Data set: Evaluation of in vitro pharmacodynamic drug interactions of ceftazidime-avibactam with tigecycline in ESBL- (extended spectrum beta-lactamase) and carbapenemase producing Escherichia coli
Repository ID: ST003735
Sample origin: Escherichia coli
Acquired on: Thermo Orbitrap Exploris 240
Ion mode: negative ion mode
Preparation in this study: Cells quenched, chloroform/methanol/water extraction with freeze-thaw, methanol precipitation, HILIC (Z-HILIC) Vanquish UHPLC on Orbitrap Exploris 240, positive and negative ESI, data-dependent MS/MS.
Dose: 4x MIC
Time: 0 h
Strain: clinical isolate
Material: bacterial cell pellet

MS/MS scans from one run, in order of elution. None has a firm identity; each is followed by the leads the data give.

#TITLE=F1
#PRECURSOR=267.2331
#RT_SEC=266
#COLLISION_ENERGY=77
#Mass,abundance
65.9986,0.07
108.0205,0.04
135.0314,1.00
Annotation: Best ion formula, uncertain: C17H31O2-. Some main peaks are unassigned, so the spectrum may be mixed. The spectrum may be mixed.

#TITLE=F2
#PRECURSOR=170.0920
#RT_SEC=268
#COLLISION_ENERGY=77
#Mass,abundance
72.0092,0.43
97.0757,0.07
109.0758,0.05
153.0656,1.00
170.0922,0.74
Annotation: Mass differences fit NH3 to 153.0656.

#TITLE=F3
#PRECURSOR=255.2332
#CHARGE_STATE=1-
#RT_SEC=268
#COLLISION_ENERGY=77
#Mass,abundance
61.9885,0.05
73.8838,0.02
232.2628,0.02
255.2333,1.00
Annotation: Ion formula C16H31O2-; adduct and structure open.

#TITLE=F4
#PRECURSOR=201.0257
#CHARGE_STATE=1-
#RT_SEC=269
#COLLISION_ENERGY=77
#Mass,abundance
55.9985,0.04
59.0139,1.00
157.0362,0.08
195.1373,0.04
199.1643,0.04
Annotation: Formula candidates: C5H13O4S2- (score 0.08, explains 52%).

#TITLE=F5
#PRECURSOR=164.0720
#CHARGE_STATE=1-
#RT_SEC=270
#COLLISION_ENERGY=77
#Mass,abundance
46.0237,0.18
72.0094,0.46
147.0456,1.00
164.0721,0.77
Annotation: C9H10NO2-; most likely C9H11NO2 as [M-H]-. No structure assigned.
Possible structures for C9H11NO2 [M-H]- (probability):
Phenylalanine, NC(Cc1ccccc1)C(=O)O (36%)
something else (64%)
Peaks:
164.0721 C9H10NO2- precursor
147.0456 C9H7O2- (loss of NH3)
72.0094 C2H2NO2- (loss of C7H8)

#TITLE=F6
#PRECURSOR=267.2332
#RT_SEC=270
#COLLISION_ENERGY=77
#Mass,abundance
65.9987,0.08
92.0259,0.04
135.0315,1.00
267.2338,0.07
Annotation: Best ion formula, uncertain: C17H31O2-. Some main peaks are unassigned, so the spectrum may be mixed. The spectrum may be mixed.

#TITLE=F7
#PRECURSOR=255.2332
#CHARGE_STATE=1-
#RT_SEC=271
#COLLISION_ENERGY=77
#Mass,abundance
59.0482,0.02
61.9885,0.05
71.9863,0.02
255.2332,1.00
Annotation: Ion formula C16H31O2-; adduct and structure open.

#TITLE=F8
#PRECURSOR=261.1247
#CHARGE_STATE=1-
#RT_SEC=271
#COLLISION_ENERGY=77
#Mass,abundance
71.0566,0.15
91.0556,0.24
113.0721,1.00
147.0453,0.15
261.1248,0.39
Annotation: Likely Prolylyphenylalanine, O=C(O)C(Cc1ccccc1)NC(=O)C1CCCN1 or a close isomer (C14H18N2O3, [M-H]-). Class: Carboxylic acids and derivatives.
Possible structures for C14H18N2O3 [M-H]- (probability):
Prolylyphenylalanine, O=C(O)C(Cc1ccccc1)NC(=O)C1CCCN1 (74%)
something else (26%)
Peaks:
261.1248 C14H17N2O3- precursor
147.0453 C9H7O2-
113.0721 C5H9N2O-
91.0556 C7H7-

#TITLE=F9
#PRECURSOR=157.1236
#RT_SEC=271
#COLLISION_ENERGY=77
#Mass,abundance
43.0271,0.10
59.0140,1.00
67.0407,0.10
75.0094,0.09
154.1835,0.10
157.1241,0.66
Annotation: C9H17O2-; most likely C9H18O2 as [M-H]-. No structure assigned. The spectrum may be mixed.
Possible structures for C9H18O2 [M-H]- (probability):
Heptyl acetate, CCCCCCCOC(C)=O (28%)
something else (72%)
Peaks:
157.1241 C9H17O2- precursor
59.0140 C2H3O2- (loss of C7H14)

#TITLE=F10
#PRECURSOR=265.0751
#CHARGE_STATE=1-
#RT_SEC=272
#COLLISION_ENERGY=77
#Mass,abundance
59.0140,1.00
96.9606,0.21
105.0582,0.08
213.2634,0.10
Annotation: C10H17O6S-; most likely C10H18O6S as [M-H]-. No structure assigned.
Peaks:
96.9606 HO4S-
59.0140 C2H3O2-

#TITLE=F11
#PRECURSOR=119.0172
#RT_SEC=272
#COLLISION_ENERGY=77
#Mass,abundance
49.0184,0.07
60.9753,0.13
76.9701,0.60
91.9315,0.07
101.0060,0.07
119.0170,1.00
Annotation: Best ion formula, uncertain: C4H7O2S-.
Peaks:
119.0170 C4H7O2S- precursor
101.0060 C4H5OS- (loss of H2O)
76.9701 CHO2S- (loss of C3H6)
60.9753 CHOS- (loss of C3H6O)

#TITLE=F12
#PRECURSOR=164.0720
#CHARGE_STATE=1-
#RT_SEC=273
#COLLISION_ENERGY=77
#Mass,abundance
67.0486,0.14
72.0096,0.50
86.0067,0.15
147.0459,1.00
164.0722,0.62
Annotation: Tentatively Phenylalanine, NC(Cc1ccccc1)C(=O)O or a related isomer (C9H11NO2, [M-H]-).
Possible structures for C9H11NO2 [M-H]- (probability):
Phenylalanine, NC(Cc1ccccc1)C(=O)O (48%)
something else (52%)
Peaks:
164.0722 C9H10NO2- precursor
147.0459 C9H7O2- (loss of NH3)
72.0096 C2H2NO2- (loss of C7H8)

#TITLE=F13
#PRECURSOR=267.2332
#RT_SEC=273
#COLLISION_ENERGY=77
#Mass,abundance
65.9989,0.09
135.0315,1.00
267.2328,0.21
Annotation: Best ion formula, uncertain: C17H31O2-. Some main peaks are unassigned, so the spectrum may be mixed. The spectrum may be mixed.

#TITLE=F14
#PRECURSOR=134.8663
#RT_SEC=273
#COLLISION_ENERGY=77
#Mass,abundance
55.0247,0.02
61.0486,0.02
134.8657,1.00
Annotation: Likely inorganic or metal-containing ion. This scan alone may not settle the call.

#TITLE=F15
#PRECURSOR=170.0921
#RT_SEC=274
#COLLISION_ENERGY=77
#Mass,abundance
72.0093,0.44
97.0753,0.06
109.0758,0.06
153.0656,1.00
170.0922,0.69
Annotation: Mass differences fit NH3 to 153.0656.
